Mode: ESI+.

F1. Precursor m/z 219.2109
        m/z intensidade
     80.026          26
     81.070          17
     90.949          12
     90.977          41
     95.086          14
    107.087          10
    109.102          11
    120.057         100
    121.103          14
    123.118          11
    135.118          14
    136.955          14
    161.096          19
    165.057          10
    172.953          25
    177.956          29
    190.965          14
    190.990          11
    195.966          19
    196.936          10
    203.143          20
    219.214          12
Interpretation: Ion formula probably C16H27+. A better scan would help confirm this. Some main peaks are unassigned, so the spectrum may be mixed. RT = 40 s

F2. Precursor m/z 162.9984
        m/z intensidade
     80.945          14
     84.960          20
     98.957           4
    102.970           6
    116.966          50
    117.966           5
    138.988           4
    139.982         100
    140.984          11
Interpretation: Reads as inorganic or metal-containing ion. (p = 0.80). RT = 41 s

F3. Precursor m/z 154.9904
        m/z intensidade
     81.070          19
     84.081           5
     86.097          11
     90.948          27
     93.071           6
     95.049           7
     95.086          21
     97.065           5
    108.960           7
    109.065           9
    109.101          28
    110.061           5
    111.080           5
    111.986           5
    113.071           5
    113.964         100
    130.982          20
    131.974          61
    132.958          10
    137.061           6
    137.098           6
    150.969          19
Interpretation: Likely iron adduct ion: FeC4H7N2O+. (p = 0.92). RT = 41 s

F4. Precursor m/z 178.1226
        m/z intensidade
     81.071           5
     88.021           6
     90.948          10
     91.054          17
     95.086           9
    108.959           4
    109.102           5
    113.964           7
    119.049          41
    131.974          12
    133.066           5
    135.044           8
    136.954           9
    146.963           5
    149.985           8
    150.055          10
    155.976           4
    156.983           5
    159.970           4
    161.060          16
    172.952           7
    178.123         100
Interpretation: The ion is C11H16NO+. RT = 44 s

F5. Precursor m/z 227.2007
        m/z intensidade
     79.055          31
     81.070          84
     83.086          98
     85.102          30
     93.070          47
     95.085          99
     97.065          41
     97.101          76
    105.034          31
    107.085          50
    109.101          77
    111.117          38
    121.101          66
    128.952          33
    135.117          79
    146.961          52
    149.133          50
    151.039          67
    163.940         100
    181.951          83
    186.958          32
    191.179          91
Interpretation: Losses from the precursor: 2 H2O to 191.179. Fragments with one fitting formula: 111.117 C8H15+, 109.101 C8H13+, 97.101 C7H13+, 95.085 C7H11+, 85.102 C6H13+, 83.086 C6H11+, 81.070 C6H9+. Formula: undetermined. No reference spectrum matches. RT = 45 s

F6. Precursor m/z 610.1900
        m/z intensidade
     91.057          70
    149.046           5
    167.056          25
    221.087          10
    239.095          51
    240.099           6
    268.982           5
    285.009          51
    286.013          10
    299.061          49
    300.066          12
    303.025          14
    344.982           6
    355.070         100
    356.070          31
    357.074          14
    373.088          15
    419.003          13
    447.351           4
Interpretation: Reads as siloxane background ion. (p = 0.95). RT = 51 s

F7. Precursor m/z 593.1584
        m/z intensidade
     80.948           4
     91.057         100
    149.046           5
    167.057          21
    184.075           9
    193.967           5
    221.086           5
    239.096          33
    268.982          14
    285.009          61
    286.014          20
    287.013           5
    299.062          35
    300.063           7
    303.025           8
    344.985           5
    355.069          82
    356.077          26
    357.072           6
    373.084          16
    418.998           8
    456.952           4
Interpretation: Reads as siloxane background ion. (p = 0.95). RT = 52 s

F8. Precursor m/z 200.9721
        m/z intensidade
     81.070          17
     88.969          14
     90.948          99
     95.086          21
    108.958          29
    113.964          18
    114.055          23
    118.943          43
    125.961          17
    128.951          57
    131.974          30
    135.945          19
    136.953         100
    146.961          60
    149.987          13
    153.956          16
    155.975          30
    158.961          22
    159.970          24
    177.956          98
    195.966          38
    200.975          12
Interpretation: Reads as inorganic or metal-containing ion. (p = 0.80). RT = 54 s

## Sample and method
The study covers: Homo sapiens, Propionibacterium acnes
Acquired on: Q Exactive
Preparation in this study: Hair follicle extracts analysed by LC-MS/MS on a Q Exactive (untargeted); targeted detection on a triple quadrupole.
Dataset: hair follicles propimycin detection
Tags: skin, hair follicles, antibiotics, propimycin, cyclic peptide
